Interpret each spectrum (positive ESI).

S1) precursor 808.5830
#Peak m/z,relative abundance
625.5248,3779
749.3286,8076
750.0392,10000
Best ion formula, uncertain: C44H84NNaO8P+. This scan alone may not settle the call. Much of the strong signal is not assigned to this ion. It comes off at 1246 s.

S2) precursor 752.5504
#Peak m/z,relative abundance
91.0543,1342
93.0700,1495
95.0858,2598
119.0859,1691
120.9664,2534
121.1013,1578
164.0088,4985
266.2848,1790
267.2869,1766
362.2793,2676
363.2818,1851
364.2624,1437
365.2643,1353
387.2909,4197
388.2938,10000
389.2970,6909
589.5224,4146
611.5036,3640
Fragments with one fitting formula: 121.1013 C9H13+, 119.0859 C9H11+, 95.0858 C7H11+, 93.0700 C7H9+, 91.0543 C7H7+. It comes off at 1225 s.

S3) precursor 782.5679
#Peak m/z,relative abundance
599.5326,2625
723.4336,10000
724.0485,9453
Composition C42H82NNaO8P+; not identified further. This scan alone may not settle the call. Much of the strong signal is not assigned to this ion. It comes off at 1242 s.

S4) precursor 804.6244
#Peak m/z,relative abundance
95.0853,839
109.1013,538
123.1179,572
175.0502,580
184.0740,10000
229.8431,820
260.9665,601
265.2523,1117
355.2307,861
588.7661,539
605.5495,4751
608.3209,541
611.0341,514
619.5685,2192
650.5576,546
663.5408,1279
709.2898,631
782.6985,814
Fragments with one fitting formula: 109.1013 C8H13+, 95.0853 C7H11+. It comes off at 1181 s.

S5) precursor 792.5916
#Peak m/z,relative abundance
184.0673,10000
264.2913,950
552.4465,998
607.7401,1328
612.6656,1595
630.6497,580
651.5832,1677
Best ion formula, uncertain: C46H83NO7P+. Much of the strong signal is not assigned to this ion. It comes off at 1196 s.

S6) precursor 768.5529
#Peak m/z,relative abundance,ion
585.5566,2568,
709.5516,10000,C40H79NaO6P+ (loss of CHNO2)
710.2170,3892,
Best ion formula, uncertain: C41H80NNaO8P+. This scan alone may not settle the call. (p = 0.72). It comes off at 1180 s.

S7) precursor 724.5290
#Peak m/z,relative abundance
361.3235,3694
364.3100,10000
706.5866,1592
Composition C41H75NO7P+; not identified further. This scan alone may not settle the call. It comes off at 1226 s.

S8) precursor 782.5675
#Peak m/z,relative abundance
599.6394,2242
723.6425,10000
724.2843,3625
Composition C42H82NNaO8P+; not identified further. This scan alone may not settle the call. Much of the strong signal is not assigned to this ion. It comes off at 1233 s.

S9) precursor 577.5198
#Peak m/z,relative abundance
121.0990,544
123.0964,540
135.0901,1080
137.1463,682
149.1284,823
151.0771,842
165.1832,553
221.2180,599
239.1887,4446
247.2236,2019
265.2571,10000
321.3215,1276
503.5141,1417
Best ion formula, uncertain: C37H69O4+. This scan alone may not settle the call. Much of the strong signal is not assigned to this ion. It comes off at 1259 s.

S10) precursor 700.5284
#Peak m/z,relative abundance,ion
292.3008,1038,C20H38N+
311.2590,10000,C19H35O3+
339.2908,449,C21H39O3+
390.2779,1292,C20H41NO4P+
Probably PE O-34:3, C39H74NO7P, as [M+H]+. (p = 0.89). It comes off at 1226 s.

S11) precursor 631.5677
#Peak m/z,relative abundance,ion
93.0702,1243,C7H9+
95.0859,9712,C7H11+
97.0652,1866,C6H9O+
97.1015,3325,C7H13+
107.0859,1141,C8H11+
109.1016,6084,C8H13+
111.1172,1552,C8H15+
121.1016,2144,C9H13+
123.1173,3484,C9H15+
133.1016,1355,C10H13+
135.1175,1285,C10H15+
137.1331,1171,C10H17+
161.1331,1844,C12H17+
267.2693,1057,C18H35O+
273.2587,1191,C20H33+
341.3063,10000,C21H41O3+
395.3171,1165,C24H43O4+
631.5685,5298,C41H75O4+ precursor
C41H75O4+; most likely C41H76O5 as [M+H-H2O]+. No structure assigned. Class: Glycerolipids. (p = 0.91). It comes off at 1181 s.

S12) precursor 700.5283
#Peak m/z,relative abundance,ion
337.2900,3521,C25H37+
364.2496,10000,C21H34NO4+
390.3071,1404,
682.5497,1738,
A weak lead: PE 34:1, C39H76NO8P, [M+H-H2O]+. This scan alone may not settle the call. (p = 0.68). It comes off at 1241 s.

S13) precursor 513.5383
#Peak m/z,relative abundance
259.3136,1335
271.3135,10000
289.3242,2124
Likely inorganic or metal-containing ion. This scan alone may not settle the call. (p = 0.78). It comes off at 1189 s.

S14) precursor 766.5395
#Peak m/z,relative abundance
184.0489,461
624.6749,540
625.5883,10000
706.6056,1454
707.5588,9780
Composition C43H77NO8P+; not identified further. This scan alone may not settle the call. Much of the strong signal is not assigned to this ion. It comes off at 1210 s.

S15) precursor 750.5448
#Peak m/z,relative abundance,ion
361.2832,1667,
364.2408,10000,
387.2676,5591,C21H40O4P+
390.2891,6416,
732.5324,2091,
Composition C43H77NO7P+; not identified further. Class: Glycerophospholipids. This scan alone may not settle the call. (p = 0.95). It comes off at 1231 s.

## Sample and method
Source: Homo sapiens
Acquired on: LTQ Orbitrap Velos
Material: cells
Time: 48 h
Strain: HEK293T
Treatment: viral protein orf9b plasmid
Dataset: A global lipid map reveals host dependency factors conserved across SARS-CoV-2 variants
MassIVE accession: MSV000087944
